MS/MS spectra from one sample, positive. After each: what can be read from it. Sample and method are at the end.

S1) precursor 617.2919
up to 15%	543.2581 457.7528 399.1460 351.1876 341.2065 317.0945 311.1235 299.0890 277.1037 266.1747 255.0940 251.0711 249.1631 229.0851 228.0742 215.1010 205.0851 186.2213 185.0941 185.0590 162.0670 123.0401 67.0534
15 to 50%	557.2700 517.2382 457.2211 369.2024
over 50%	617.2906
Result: Best ion formula, uncertain: C31H46NaO11+. Retention 3.7 min.
Assigned peaks: m/z 617.2906 C31H46NaO11+ precursor; m/z 557.2700 C29H42NaO9+; m/z 341.2065 C20H30NaO3+; m/z 311.1235 C17H20NaO4+; m/z 277.1037 C13H18NaO5+; m/z 251.0711 C16H11O3+; m/z 249.1631 C19H21+; m/z 229.0851 C14H13O3+; m/z 228.0742 C12H13NaO3+•; m/z 205.0851 C12H13O3+; m/z 185.0941 C11H14NaO+; m/z 185.0590 C12H9O2+; m/z 123.0401 C5H8NaO2+; m/z 67.0534 C5H7+
Structure candidates for C31H46O11 [M+Na]+, most likely first: COC1C(O)C(C)OC(OC2CC3CCC4C(CCC5(C)C(C6=CC(=O)OC6)CCC45O)C3(O)C(OC(C)=O)C2)C1O: 0.29; CCC(C)CCCCC(=O)OC1C(O)C(C)=C2C1C(C)(OC(C)=O)CC(OC(=O)C=C(C)C)C1(O)C2OC(=O)C1(C)O (in silico): 0.05; none of these: 0.66

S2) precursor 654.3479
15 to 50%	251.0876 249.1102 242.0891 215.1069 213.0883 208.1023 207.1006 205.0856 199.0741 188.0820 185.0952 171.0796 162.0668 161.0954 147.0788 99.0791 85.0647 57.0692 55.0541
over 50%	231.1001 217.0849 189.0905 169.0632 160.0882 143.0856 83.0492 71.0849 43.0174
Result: C33H52NO12+; most likely C33H48O12 as [M+NH4]+. No structure assigned. Retention 3.8 min.
Assigned peaks: m/z 249.1102 C14H17O4+; m/z 231.1001 C14H15O3+; m/z 217.0849 C13H13O3+; m/z 215.1069 C14H15O2+; m/z 207.1006 C12H15O3+; m/z 205.0856 C12H13O3+; m/z 199.0741 C13H11O2+; m/z 189.0905 C12H13O2+; m/z 188.0820 C12H12O2+•; m/z 185.0952 C13H13O+; m/z 171.0796 C12H11O+; m/z 169.0632 C12H9O+; m/z 162.0668 C10H10O2+•; m/z 161.0954 C11H13O+; m/z 160.0882 C11H12O+•; m/z 143.0856 C11H11+; m/z 99.0791 C6H11O+; m/z 85.0647 C5H9O+; m/z 83.0492 C5H7O+; m/z 71.0849 C5H11+; m/z 57.0692 C4H9+; m/z 55.0541 C4H7+; m/z 43.0174 C2H3O+

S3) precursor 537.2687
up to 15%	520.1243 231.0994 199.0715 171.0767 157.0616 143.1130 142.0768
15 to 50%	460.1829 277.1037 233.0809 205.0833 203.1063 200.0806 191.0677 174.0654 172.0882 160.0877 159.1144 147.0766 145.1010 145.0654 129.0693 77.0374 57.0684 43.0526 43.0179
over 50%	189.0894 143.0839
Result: C28H41O10+; most likely C28H40O10 as [M+H]+. No structure assigned. A better scan would help confirm this. Retention 3.9 min.
Assigned peaks: m/z 233.0809 C13H13O4+; m/z 231.0994 C14H15O3+; m/z 203.1063 C13H15O2+; m/z 189.0894 C12H13O2+; m/z 172.0882 C12H12O+•; m/z 160.0877 C11H12O+•; m/z 145.1010 C11H13+; m/z 145.0654 C10H9O+; m/z 129.0693 C10H9+; m/z 77.0374 C6H5+; m/z 43.0179 C2H3O+

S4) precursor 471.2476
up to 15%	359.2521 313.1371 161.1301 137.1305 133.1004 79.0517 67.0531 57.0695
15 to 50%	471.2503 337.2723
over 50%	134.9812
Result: Tentatively CCCCCC=CCC=CCCCCCCCC(=O)OCC(O)COP(=O)(O)OC or a related isomer (C22H41O7P, [M+Na]+). Likely class: Glycerophospholipids. Retention 4.0 min.
Assigned peaks: m/z 471.2503 C22H41NaO7P+ precursor; m/z 359.2521 C21H36NaO3+; m/z 134.9812 CH5NaO4P+; m/z 133.1004 C10H13+; m/z 67.0531 C5H7+; m/z 57.0695 C4H9+
Structure candidates for C22H41O7P [M+Na]+, most likely first: CCCCCC=CCC=CCCCCCCCC(=O)OCC(O)COP(=O)(O)OC: 0.44; CCCCCC=CCC=CCCCCCCCC(=O)OC(CO)COP(=O)(O)OC (in silico): 0.06; none of these: 0.50

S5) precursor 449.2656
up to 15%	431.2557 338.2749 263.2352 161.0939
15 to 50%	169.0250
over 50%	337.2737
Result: Tentatively CCCCCC=CCC=CCCCCCCCC(=O)OCC(O)COP(=O)(O)OC or a related isomer (C22H41O7P, [M+H]+). Retention 4.0 min.
Assigned peaks: m/z 431.2557 C22H40O6P+; m/z 337.2737 C21H37O3+; m/z 263.2352 C18H31O+; m/z 169.0250 C4H10O5P+
Structure candidates for C22H41O7P [M+H]+, most likely first: CCCCCC=CCC=CCCCCCCCC(=O)OCC(O)COP(=O)(O)OC: 0.35; CCCCCC=CCC=CCCCCCCCC(=O)OC(CO)COP(=O)(O)OC (in silico): 0.04; none of these: 0.61

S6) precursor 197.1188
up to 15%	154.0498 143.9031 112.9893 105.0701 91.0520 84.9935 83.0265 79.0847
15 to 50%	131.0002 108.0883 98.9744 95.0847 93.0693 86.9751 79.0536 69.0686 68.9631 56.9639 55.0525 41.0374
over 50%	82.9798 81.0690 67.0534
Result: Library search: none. No confident formula. Small ions: 105.0701 C8H9+. Retention 4.1 min.

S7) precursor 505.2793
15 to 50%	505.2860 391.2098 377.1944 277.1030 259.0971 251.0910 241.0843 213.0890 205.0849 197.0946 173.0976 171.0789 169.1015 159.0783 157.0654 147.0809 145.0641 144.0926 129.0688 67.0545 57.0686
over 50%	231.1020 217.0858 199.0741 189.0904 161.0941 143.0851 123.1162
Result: C28H41O8+; most likely C28H40O8 as [M+H]+. No structure assigned. Retention 4.5 min.
Assigned peaks: m/z 391.2098 C22H31O6+; m/z 377.1944 C21H29O6+; m/z 259.0971 C15H15O4+; m/z 251.0910 C13H15O5+; m/z 241.0843 C15H13O3+; m/z 231.1020 C14H15O3+; m/z 217.0858 C13H13O3+; m/z 213.0890 C14H13O2+; m/z 205.0849 C12H13O3+; m/z 199.0741 C13H11O2+; m/z 197.0946 C14H13O+; m/z 189.0904 C12H13O2+; m/z 171.0789 C12H11O+; m/z 169.1015 C13H13+; m/z 157.0654 C11H9O+; m/z 147.0809 C10H11O+; m/z 145.0641 C10H9O+; m/z 144.0926 C11H12+•; m/z 143.0851 C11H11+; m/z 129.0688 C10H9+; m/z 123.1162 C9H15+; m/z 67.0545 C5H7+; m/z 57.0686 C4H9+

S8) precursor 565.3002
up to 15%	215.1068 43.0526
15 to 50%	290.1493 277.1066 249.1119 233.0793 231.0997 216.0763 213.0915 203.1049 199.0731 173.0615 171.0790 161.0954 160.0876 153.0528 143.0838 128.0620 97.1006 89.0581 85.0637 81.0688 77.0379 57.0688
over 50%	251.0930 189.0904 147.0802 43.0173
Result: Best ion formula, uncertain: C30H45O10+. Retention 4.5 min.
Assigned peaks: m/z 290.1493 C17H22O4+•; m/z 277.1066 C15H17O5+; m/z 249.1119 C14H17O4+; m/z 233.0793 C13H13O4+; m/z 231.0997 C14H15O3+; m/z 216.0763 C13H12O3+•; m/z 215.1068 C14H15O2+; m/z 213.0915 C14H13O2+; m/z 203.1049 C13H15O2+; m/z 189.0904 C12H13O2+; m/z 171.0790 C12H11O+; m/z 161.0954 C11H13O+; m/z 160.0876 C11H12O+•; m/z 147.0802 C10H11O+; m/z 128.0620 C10H8+•; m/z 97.1006 C7H13+; m/z 85.0637 C5H9O+; m/z 81.0688 C6H9+; m/z 77.0379 C6H5+; m/z 57.0688 C4H9+; m/z 43.0173 C2H3O+

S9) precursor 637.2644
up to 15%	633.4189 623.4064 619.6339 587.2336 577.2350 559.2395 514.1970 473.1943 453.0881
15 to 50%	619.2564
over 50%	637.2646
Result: Best ion formula, uncertain: C36H37N4O7+. Retention 4.8 min.
Assigned peaks: m/z 637.2646 C36H37N4O7+ precursor; m/z 619.2564 C36H35N4O6+; m/z 577.2350 C35H33N2O6+; m/z 559.2395 C32H35N2O7+
Structure candidates for C36H36N4O7 [M+H]+, most likely first: COCCC1=Cc2nc1ccc1[nH]c(cc1CCOC)c1nc(ccc3[nH]c2cc3CCOC)-c2ccc(C(=O)O)c(C(=O)OC)c2-1: 0.20; C=CC1=C(C)c2cc3nc(cc4[nH]c(cc5[nH]c(cc1n2)c(CO)c5CCC(=O)O)c(CCC(=O)O)c4C)C(COC(C)=O)=C3C=C (in silico): 0.05; C=CC1=C(C)c2cc3[nH]c(cc4nc(cc5[nH]c(cc1n2)c(C)c5C=C)C(CO)=C4CCC(=O)OC)c(CCC(=O)OC)c3C(=O)O (in silico): 0.03; none of these: 0.72

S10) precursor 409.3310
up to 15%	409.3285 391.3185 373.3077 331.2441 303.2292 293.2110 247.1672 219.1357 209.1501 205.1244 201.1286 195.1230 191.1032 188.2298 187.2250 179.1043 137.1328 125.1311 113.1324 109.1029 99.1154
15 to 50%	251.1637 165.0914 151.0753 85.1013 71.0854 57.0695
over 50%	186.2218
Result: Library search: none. No confident formula. Neutral losses: 2 H2O to 373.3077. Small ions: 137.1328 C10H17+, 99.1154 C7H15+, 85.1013 C6H13+, 71.0854 C5H11+, 57.0695 C4H9+. Retention 5.5 min.

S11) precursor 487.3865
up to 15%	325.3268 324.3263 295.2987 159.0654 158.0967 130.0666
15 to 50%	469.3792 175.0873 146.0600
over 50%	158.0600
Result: C30H51N2O3+; most likely C30H50N2O3 as [M+H]+. No structure assigned. Retention 5.7 min.
Assigned peaks: m/z 469.3792 C30H49N2O2+; m/z 324.3263 C21H42NO+; m/z 295.2987 C20H39O+; m/z 175.0873 C10H11N2O+; m/z 158.0967 C11H12N+; m/z 158.0600 C10H8NO+; m/z 146.0600 C9H8NO+
Structure candidates for C30H50N2O3 [M+H]+, most likely first: CCCCCCCCCCCCCCCCCCCC(=O)NCCC1(O)C(=O)Nc2ccccc21 (in silico): 0.15; none of these: 0.85

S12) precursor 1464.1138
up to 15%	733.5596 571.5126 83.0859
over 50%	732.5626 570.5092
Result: Best ion formula, uncertain: C80H155N2O20+. This ion alone may not settle the call. Some main peaks are unassigned, so the spectrum may be mixed. Retention 5.7 min.

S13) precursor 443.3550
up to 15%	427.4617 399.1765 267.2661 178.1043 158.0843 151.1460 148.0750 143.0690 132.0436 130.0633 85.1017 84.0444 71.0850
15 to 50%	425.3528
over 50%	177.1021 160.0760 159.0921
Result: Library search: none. No confident formula. Small ions: 85.1017 C6H13+, 84.0444 C4H6NO+, 71.0850 C5H11+. Retention 5.9 min.

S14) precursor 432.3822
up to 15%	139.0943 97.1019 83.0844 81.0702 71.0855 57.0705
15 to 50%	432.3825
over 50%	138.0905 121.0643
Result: [M+H]+ of C28H49NO2; probably N-[2-(4-hydroxyphenyl)ethyl]icosanamide, CCCCCCCCCCCCCCCCCCCC(=O)NCCc1ccc(O)cc1 or a near isomer. Likely class: Phenols. Retention 6.1 min.
Assigned peaks: m/z 432.3825 C28H50NO2+ precursor; m/z 138.0905 C8H12NO+; m/z 121.0643 C8H9O+; m/z 97.1019 C7H13+; m/z 83.0844 C6H11+; m/z 81.0702 C6H9+; m/z 71.0855 C5H11+; m/z 57.0705 C4H9+
Structure candidates for C28H49NO2 [M+H]+, most likely first: N-[2-(4-hydroxyphenyl)ethyl]icosanamide, CCCCCCCCCCCCCCCCCCCC(=O)NCCc1ccc(O)cc1: 0.49; none of these: 0.51

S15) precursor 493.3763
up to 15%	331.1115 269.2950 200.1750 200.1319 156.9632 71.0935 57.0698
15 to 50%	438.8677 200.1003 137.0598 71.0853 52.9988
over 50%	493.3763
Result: [M+Na]+ of C30H50N2O2; probably N-arachinoyl-5-hydroxytryptamide, CCCCCCCCCCCCCCCCCCCC(=O)NCCc1c[nH]c2ccc(O)cc12 or a near isomer. Likely class: Indoles and derivatives. This ion alone may not settle the call. Retention 6.1 min.
Assigned peaks: m/z 493.3763 C30H50N2NaO2+ precursor; m/z 269.2950 C17H37N2+; m/z 137.0598 C8H9O2+; m/z 71.0853 C5H11+; m/z 57.0698 C4H9+; m/z 52.9988 CH2NaO+

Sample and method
Organism: Thapsia garganica
Preparation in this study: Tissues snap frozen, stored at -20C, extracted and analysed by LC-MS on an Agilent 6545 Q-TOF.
Title: Thapsia Chemical Defense
Keywords: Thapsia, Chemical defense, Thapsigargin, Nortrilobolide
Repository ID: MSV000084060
